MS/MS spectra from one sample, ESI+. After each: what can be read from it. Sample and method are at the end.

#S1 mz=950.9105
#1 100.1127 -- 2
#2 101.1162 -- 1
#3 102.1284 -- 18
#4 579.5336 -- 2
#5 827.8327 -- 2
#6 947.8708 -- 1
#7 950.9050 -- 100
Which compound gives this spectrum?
Best ion formula, uncertain: C60H120NO6+. It comes off at 10.9 min.
Assigned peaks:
579.5336 = C37H71O4+
950.9050 = C60H120NO6+ precursor

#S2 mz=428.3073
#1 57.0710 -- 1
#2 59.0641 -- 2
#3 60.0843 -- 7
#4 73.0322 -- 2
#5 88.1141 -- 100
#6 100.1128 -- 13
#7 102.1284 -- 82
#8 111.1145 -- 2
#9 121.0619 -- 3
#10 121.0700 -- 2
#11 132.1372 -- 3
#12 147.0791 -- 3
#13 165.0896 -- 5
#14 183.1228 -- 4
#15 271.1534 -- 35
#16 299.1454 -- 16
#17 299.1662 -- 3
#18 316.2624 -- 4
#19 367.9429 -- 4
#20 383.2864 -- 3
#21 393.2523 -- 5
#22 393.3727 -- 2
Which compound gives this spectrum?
Small ions: 102.1284 C6H16N+, 100.1128 C6H14N+. It comes off at 8.9 min.

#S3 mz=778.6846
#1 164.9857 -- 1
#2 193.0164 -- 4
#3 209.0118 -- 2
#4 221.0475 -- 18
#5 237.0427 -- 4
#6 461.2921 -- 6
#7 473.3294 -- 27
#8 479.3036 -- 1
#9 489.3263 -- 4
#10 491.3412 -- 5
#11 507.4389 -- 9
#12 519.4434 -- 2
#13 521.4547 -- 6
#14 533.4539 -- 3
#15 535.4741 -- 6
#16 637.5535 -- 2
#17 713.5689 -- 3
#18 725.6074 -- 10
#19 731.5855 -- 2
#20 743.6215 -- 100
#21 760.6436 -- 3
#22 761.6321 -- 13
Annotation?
Best ion formula, uncertain: C48H92NO6+. A better scan would help confirm this. Much of the strong signal is not assigned to this ion. It comes off at 9.7 min.

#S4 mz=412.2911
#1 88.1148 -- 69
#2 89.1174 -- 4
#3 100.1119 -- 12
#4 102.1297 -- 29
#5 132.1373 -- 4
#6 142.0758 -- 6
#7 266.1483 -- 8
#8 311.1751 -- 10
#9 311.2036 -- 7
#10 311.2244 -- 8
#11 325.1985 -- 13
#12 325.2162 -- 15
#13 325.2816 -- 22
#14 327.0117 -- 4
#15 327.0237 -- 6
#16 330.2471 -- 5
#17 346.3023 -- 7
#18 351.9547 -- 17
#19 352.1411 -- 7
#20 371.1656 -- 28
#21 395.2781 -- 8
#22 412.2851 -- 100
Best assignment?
Small ions: 132.1373 C7H18NO+, 100.1119 C6H14N+. It comes off at 11.2 min.

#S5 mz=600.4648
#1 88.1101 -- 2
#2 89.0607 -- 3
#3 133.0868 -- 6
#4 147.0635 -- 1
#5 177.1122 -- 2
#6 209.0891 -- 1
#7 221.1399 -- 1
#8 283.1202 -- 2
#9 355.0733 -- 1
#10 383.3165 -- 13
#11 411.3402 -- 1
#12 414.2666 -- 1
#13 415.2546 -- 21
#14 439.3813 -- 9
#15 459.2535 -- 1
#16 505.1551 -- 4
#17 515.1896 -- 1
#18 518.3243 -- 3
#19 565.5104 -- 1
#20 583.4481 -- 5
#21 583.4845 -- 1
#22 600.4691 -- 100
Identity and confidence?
Likely Polidocanol, CCCCCCCCCCCCOCCOCCOCCOCCOCCOCCOCCOCCOCCO or a close isomer (C30H62O10, [M+NH4]+). Class: Organooxygen compounds. It comes off at 11.3 min.
Assigned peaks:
89.0607 = C4H9O2+
133.0868 = C6H13O3+
177.1122 = C8H17O4+
221.1399 = C10H21O5+
415.2546 = C18H39O10+
439.3813 = C27H51O4+
600.4691 = C30H66NO10+ precursor
Chance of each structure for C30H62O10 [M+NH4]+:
Polidocanol, CCCCCCCCCCCCOCCOCCOCCOCCOCCOCCOCCOCCOCCO (0.31)
CCCCCCCCCCC(C)OCCOCCOCCOCCOCCOCCOCCOCCOCCO (in silico) (0.04)
something else (0.65)

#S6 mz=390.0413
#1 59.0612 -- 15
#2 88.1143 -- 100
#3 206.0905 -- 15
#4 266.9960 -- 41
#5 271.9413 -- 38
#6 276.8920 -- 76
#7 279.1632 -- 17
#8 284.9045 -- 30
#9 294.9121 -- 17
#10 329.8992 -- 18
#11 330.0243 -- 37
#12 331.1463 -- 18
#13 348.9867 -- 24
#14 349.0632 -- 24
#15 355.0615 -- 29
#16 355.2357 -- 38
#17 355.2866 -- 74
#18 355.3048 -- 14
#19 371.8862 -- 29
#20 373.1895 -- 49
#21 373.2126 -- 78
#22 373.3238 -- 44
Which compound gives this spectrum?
Small ions: 59.0612 C2H7N2+. It comes off at 8.5 min.

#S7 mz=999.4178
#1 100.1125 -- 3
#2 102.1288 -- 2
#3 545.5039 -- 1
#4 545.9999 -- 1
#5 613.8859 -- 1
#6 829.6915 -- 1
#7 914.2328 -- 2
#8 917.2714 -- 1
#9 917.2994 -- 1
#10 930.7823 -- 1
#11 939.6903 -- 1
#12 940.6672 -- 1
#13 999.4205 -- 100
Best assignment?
Small ions: 102.1288 C6H16N+, 100.1125 C6H14N+. It comes off at 10.5 min.

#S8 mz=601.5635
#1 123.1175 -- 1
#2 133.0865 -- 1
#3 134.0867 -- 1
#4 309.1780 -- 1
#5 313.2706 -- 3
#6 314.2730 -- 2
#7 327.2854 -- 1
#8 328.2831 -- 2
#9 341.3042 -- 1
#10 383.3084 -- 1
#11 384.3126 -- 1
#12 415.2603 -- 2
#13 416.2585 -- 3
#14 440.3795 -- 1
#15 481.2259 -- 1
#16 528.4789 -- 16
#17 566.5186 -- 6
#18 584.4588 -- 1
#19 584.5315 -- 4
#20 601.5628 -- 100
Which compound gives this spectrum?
Small ions: 123.1175 C9H15+. Formula candidates: C39H73N2O2+ (41% of fragment height). It comes off at 8.1 min.

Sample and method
Run type: pooled QC
Title: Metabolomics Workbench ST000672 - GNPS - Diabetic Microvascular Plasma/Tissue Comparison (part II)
